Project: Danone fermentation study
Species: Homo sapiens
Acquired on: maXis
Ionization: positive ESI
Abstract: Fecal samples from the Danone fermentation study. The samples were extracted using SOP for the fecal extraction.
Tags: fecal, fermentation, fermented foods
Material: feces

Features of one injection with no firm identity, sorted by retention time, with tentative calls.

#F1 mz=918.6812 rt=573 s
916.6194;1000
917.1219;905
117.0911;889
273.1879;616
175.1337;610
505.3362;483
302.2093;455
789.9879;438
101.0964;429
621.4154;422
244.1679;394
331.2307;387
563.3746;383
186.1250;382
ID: Low-mass fragments fit 117.0911 C6H13O2+, 101.0964 C6H13O+.

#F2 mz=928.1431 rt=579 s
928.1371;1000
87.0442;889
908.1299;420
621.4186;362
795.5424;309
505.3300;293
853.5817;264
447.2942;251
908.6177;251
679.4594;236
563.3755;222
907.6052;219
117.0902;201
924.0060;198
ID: Low-mass fragments fit 87.0442 C4H7O2+.

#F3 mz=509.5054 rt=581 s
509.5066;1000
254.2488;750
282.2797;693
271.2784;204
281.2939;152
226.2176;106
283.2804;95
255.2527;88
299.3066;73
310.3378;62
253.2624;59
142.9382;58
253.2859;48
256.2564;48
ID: Tentatively N-[2-(tetradecanoylamino)ethyl]hexadecanamide, CCCCCCCCCCCCCCCC(=O)NCCNC(=O)CCCCCCCCCCCCC or a related isomer (C32H64N2O2, [M+H]+). This scan alone may not settle the call.
Peaks:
- 253.2624 C16H33N2+
- 254.2488 C16H32NO+
- 281.2939 C18H37N2+
- 282.2797 C18H36NO+
- 299.3066 C18H39N2O+
- 509.5066 precursor
Possible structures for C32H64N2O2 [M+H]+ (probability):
- N-[2-(tetradecanoylamino)ethyl]hexadecanamide, CCCCCCCCCCCCCCCC(=O)NCCNC(=O)CCCCCCCCCCCCC (0.53)
- none of these (0.47)

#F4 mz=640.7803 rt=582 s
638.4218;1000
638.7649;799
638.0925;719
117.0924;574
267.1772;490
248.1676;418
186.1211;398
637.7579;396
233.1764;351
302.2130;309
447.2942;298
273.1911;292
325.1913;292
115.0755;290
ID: Low-mass fragments fit 115.0755 C6H11O2+.

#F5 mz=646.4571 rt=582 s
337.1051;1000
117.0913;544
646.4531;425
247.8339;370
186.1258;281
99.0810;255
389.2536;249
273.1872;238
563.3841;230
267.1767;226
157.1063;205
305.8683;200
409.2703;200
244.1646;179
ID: Low-mass fragments fit 117.0913 C6H13O2+, 99.0810 C6H11O+.

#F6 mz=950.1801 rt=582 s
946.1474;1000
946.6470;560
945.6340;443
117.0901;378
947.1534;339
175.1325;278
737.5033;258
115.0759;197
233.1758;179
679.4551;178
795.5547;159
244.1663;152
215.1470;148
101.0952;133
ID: Low-mass fragments fit 115.0759 C6H11O2+.

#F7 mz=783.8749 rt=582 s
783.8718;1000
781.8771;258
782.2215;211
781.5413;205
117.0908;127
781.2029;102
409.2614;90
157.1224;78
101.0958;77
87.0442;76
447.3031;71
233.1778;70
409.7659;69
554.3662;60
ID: Low-mass fragments fit 157.1224 C9H17O2+, 87.0442 C4H7O2+.

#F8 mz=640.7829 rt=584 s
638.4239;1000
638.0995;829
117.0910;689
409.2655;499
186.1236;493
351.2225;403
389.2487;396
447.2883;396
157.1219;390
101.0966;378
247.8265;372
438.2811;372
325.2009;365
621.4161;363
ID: Low-mass fragments fit 117.0910 C6H13O2+, 101.0966 C6H13O+.

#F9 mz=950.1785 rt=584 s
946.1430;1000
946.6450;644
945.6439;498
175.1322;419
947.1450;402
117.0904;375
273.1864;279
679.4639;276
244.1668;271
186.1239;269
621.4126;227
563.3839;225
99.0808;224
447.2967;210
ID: Low-mass fragments fit 99.0808 C6H11O+.

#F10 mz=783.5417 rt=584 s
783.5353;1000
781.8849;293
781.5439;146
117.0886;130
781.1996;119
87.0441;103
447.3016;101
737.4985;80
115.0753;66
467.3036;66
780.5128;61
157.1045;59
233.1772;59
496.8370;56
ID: Neutral losses: C2H6O to 737.4985. Low-mass fragments fit 87.0441 C4H7O2+.

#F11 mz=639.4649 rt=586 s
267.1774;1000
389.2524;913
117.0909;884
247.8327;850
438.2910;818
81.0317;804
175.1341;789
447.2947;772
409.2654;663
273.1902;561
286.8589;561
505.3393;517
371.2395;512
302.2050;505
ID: Not annotated.

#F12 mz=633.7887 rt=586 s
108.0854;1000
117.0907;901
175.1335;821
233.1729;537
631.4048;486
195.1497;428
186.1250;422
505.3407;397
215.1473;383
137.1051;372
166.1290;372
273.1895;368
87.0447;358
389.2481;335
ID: Low-mass fragments fit 87.0447 C4H7O2+.

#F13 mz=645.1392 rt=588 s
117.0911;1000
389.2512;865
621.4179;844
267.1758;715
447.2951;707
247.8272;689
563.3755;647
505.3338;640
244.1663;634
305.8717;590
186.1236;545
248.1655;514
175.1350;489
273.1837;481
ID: Low-mass fragments fit 117.0911 C6H13O2+.

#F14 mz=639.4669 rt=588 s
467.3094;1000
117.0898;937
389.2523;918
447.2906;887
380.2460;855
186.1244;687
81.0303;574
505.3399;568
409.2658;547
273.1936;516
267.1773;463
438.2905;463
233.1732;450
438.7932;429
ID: Unassigned.

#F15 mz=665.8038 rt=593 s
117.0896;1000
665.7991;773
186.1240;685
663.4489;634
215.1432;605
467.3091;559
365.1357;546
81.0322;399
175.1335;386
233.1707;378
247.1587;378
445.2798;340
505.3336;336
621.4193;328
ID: Likely inorganic or metal-containing ion. This scan alone may not settle the call.
